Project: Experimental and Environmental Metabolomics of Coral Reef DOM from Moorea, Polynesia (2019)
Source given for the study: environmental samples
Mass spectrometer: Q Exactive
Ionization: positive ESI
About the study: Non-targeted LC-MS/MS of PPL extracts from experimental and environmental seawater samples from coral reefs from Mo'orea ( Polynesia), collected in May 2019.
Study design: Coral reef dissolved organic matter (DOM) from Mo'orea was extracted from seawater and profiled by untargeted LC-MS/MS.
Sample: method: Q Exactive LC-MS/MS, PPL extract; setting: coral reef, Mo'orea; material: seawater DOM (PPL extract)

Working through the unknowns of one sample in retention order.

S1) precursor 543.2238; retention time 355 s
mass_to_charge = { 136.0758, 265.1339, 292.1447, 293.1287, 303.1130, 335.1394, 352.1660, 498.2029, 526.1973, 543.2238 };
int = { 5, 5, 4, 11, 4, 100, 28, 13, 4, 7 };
annotation = ["C8H10NO+", "C17H17N2O+", "C18H18N3O+", "C18H17N2O2+", "C19H15N2O2+", "C20H19N2O3+", "C20H22N3O3+", "C29H28N3O5+", "C30H28N3O6+", "C30H31N4O6+ precursor"]
ID: Ion formula probably C30H31N4O6+.

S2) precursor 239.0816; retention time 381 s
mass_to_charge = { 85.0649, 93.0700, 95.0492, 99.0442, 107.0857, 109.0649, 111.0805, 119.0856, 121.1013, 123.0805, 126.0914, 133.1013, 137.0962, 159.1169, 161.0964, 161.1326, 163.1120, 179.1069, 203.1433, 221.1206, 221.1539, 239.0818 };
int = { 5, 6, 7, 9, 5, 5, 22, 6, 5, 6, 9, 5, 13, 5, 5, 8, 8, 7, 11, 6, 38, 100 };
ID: By mass alone: 163.1120 C11H15O+, 159.1169 C12H15+, 137.0962 C9H13O+, 133.1013 C10H13+, 123.0805 C8H11O+, 119.0856 C9H11+, 111.0805 C7H11O+, 109.0649 C7H9O+, 107.0857 C8H11+, 99.0442 C5H7O2+, 95.0492 C6H7O+, 93.0700 C7H9+, 85.0649 C5H9O+. Formula: undetermined. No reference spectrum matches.

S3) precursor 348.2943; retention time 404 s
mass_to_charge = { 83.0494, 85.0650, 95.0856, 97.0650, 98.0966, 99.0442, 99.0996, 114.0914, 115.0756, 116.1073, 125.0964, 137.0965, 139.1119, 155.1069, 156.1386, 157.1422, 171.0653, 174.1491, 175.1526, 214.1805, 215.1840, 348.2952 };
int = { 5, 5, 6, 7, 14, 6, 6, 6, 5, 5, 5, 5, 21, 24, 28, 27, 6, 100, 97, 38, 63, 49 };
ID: Ion formula probably C18H39N2O4+. What was isolated is the M+1 isotope of that ion.

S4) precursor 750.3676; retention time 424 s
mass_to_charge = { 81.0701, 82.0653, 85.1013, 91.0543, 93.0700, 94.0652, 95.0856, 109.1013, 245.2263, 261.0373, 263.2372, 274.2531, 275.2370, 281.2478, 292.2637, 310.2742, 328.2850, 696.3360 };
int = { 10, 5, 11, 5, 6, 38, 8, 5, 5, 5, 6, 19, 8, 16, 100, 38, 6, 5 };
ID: Candidate ion formulas, none certain: C31H61NO17P+ 0.73; C36H57NNaO14+ 0.18. Top candidate: [M+H]+ of C31H60NO17P. Under C31H61NO17P+: assigned ions: 696.3360 C31H55NO14P+, 328.2850 C19H38NO3+, 310.2742 C19H36NO2+, 292.2637 C19H34NO+, 281.2478 C18H33O2+, 275.2370 C19H31O+, 274.2531 C19H32N+, 263.2372 C18H31O+, 261.0373 C6H14O9P+, 245.2263 C18H29+, 109.1013 C8H13+, 95.0856 C7H11+, 94.0652 C6H8N+, 93.0700 C7H9+, 91.0543 C7H7+, 85.1013 C6H13+, 82.0653 C5H8N+, 81.0701 C6H9+. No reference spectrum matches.

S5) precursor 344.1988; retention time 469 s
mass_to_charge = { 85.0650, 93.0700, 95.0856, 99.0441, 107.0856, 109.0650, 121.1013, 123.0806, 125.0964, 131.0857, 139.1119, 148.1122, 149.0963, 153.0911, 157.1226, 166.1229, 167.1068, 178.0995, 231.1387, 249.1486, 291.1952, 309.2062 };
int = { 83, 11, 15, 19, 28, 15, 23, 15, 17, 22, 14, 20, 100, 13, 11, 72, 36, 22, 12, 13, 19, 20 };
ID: By mass alone: 167.1068 C10H15O2+, 166.1229 C10H16NO+, 157.1226 C9H17O2+, 153.0911 C9H13O2+, 149.0963 C10H13O+, 148.1122 C10H14N+, 139.1119 C9H15O+, 131.0857 C10H11+, 125.0964 C8H13O+, 123.0806 C8H11O+, 109.0650 C7H9O+, 107.0856 C8H11+, 99.0441 C5H7O2+, 95.0856 C7H11+, 93.0700 C7H9+, 85.0650 C5H9O+. Candidate ion formulas, none certain: C17H31NO4P+ 0.35. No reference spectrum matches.

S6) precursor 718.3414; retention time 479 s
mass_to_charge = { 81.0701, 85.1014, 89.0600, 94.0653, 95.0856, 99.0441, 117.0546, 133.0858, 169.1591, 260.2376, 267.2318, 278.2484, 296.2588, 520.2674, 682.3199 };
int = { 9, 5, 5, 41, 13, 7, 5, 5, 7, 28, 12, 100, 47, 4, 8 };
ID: By mass alone: 169.1591 C11H21O+, 117.0546 C5H9O3+, 99.0441 C5H7O2+, 95.0856 C7H11+, 94.0653 C6H8N+, 89.0600 C4H9O2+, 81.0701 C6H9+. Candidate ion formulas, none certain: C30H57NO16P+ 0.35; C35H53NNaO13+ 0.09. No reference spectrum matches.

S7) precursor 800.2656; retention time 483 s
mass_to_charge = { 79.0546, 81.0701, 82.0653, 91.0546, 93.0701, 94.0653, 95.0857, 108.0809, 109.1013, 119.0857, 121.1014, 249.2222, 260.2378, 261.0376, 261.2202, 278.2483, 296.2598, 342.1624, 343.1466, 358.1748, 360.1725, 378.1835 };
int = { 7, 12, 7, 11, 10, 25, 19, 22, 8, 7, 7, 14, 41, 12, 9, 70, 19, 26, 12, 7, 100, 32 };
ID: By mass alone: 119.0857 C9H11+, 109.1013 C8H13+, 108.0809 C7H10N+, 95.0857 C7H11+, 94.0653 C6H8N+, 93.0701 C7H9+, 91.0546 C7H7+, 82.0653 C5H8N+, 81.0701 C6H9+, 79.0546 C6H7+. Formula: undetermined. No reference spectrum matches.

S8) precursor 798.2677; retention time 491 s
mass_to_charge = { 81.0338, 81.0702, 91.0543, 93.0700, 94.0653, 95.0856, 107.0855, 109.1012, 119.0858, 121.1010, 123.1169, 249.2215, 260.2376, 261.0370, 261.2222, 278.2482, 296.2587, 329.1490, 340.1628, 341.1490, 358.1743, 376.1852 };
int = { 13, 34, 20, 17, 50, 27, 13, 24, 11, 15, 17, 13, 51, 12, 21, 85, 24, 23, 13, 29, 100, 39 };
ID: By mass alone: 123.1169 C9H15+, 119.0858 C9H11+, 109.1012 C8H13+, 107.0855 C8H11+, 95.0856 C7H11+, 94.0653 C6H8N+, 93.0700 C7H9+, 91.0543 C7H7+, 81.0702 C6H9+, 81.0338 C5H5O+. Commonly read as 91.0543 (benzyl or tropylium), though other structures fit. Formula: undetermined. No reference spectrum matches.

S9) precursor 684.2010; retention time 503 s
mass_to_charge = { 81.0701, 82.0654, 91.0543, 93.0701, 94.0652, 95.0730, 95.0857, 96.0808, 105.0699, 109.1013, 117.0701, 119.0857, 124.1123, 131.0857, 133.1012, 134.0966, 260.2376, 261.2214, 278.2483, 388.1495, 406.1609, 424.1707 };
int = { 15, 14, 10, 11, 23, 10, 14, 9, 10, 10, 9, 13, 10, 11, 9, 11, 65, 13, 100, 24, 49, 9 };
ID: By mass alone: 134.0966 C9H12N+, 133.1012 C10H13+, 131.0857 C10H11+, 124.1123 C8H14N+, 119.0857 C9H11+, 117.0701 C9H9+, 109.1013 C8H13+, 105.0699 C8H9+, 96.0808 C6H10N+, 95.0857 C7H11+, 94.0652 C6H8N+, 93.0701 C7H9+, 91.0543 C7H7+, 82.0654 C5H8N+, 81.0701 C6H9+. Formula: undetermined. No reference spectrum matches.

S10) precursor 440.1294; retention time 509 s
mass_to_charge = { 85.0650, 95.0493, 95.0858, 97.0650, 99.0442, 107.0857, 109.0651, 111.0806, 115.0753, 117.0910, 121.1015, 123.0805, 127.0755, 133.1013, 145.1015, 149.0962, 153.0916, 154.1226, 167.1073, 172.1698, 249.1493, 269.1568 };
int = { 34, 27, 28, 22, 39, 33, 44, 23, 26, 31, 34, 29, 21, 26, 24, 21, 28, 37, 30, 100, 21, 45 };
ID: By mass alone: 172.1698 C10H22NO+, 167.1073 C10H15O2+, 154.1226 C9H16NO+, 153.0916 C9H13O2+, 149.0962 C10H13O+, 145.1015 C11H13+, 133.1013 C10H13+, 127.0755 C7H11O2+, 123.0805 C8H11O+, 117.0910 C6H13O2+, 115.0753 C6H11O2+, 111.0806 C7H11O+, 109.0651 C7H9O+, 107.0857 C8H11+, 99.0442 C5H7O2+, 97.0650 C6H9O+, 95.0858 C7H11+, 95.0493 C6H7O+, 85.0650 C5H9O+. Candidate ion formulas, none certain: C21H27ClNO5S+ 0.10. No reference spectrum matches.

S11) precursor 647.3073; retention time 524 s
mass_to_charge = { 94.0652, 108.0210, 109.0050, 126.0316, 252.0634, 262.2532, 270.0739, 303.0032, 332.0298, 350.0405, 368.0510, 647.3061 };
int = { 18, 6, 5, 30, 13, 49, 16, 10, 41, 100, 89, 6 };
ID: By mass alone: 94.0652 C6H8N+. Candidate ion formulas, none certain: C35H43N4O8+ 0.14. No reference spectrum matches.

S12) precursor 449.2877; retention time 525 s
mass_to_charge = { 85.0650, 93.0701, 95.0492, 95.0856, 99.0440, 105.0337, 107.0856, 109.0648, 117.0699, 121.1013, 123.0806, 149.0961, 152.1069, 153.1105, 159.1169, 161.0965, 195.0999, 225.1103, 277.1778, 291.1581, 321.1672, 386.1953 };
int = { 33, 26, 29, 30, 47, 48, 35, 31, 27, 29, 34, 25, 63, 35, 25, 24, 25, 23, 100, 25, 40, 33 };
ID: By mass alone: 159.1169 C12H15+, 152.1069 C9H14NO+, 149.0961 C10H13O+, 123.0806 C8H11O+, 117.0699 C9H9+, 109.0648 C7H9O+, 107.0856 C8H11+, 99.0440 C5H7O2+, 95.0856 C7H11+, 95.0492 C6H7O+, 93.0701 C7H9+, 85.0650 C5H9O+. Formula: undetermined. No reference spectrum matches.

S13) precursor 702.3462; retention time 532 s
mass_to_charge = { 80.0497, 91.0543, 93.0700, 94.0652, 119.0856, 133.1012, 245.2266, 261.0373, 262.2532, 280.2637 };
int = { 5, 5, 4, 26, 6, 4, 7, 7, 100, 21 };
annotation = ["C5H6N+", "C7H7+", "C7H9+", "C6H8N+", "C9H11+", "C10H13+", "C18H29+", "C6H14O9P+", "C18H32N+", "C18H34NO+"]
ID: Ion formula probably C30H57NO15P+.

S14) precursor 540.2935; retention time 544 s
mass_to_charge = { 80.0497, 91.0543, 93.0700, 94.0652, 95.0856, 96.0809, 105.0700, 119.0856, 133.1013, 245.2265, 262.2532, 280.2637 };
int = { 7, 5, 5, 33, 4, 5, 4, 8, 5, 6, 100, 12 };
annotation = ["C5H6N+", "C7H7+", "C7H9+", "C6H8N+", "C7H11+", "C6H10N+", "C8H9+", "C9H11+", "C10H13+", "C18H29+", "C18H32N+", "C18H34NO+"]
ID: Ion formula probably C24H47NO10P+.

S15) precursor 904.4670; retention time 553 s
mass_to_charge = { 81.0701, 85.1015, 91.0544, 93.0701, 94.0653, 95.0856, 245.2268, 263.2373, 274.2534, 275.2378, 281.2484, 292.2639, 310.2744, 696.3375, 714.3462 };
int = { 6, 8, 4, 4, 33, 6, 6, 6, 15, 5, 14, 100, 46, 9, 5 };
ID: By mass alone: 95.0856 C7H11+, 94.0653 C6H8N+, 85.1015 C6H13+, 81.0701 C6H9+. Formula: undetermined. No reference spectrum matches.

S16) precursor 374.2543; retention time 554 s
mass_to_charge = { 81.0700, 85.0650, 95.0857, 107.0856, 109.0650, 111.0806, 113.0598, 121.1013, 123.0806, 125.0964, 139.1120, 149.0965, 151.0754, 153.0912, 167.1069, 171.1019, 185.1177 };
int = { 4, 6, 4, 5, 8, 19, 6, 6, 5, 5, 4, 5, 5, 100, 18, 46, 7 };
annotation = ["C6H9+", "C5H9O+", "C7H11+", "C8H11+", "C7H9O+", "C7H11O+", "C6H9O2+", "", "C8H11O+", "C8H13O+", "C9H15O+", "C10H13O+", "C9H11O2+", "C9H13O2+", "C10H15O2+", "C9H15O3+", "C10H17O3+"]
ID: C19H36NO6+; most likely C19H32O6 as [M+NH4]+. No structure assigned.

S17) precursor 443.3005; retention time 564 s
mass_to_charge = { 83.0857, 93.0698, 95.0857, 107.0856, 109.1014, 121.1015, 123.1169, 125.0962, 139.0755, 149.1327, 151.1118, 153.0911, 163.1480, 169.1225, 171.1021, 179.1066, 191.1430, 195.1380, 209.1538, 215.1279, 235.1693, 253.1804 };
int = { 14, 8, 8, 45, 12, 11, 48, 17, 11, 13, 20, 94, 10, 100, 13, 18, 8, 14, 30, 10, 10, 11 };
annotation = ["C6H11+", "C7H9+", "C7H11+", "C8H11+", "C8H13+", "", "C9H15+", "C8H13O+", "C8H11O2+", "C11H17+", "C10H15O+", "C9H13O2+", "C12H19+", "C10H17O2+", "C9H15O3+", "C11H15O2+", "C13H19O+", "C12H19O2+", "C13H21O2+", "C11H19O4+", "C15H23O2+", "C15H25O3+"]
ID: C24H43O7+; most likely C24H42O7 as [M+H]+. No structure assigned.

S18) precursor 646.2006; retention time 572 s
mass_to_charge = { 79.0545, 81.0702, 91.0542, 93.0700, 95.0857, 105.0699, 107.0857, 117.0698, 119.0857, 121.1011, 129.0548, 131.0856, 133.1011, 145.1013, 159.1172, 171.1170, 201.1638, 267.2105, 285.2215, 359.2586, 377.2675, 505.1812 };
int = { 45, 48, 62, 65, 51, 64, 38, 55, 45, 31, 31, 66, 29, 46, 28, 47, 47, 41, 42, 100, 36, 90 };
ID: Neutral losses: C2H8NO4P to 505.1812. By mass alone: 171.1170 C13H15+, 159.1172 C12H15+, 145.1013 C11H13+, 133.1011 C10H13+, 131.0856 C10H11+, 129.0548 C6H9O3+, 119.0857 C9H11+, 117.0698 C9H9+, 107.0857 C8H11+, 105.0699 C8H9+, 95.0857 C7H11+, 93.0700 C7H9+, 91.0542 C7H7+, 81.0702 C6H9+, 79.0545 C6H7+. Commonly read as 91.0542 (benzyl or tropylium), though other structures fit. Formula: undetermined. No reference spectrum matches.

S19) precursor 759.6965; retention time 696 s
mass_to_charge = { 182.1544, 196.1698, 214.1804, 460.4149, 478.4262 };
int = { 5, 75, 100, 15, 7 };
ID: Candidate ion formulas, none certain: C48H91N2O4+ 0.23. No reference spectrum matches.
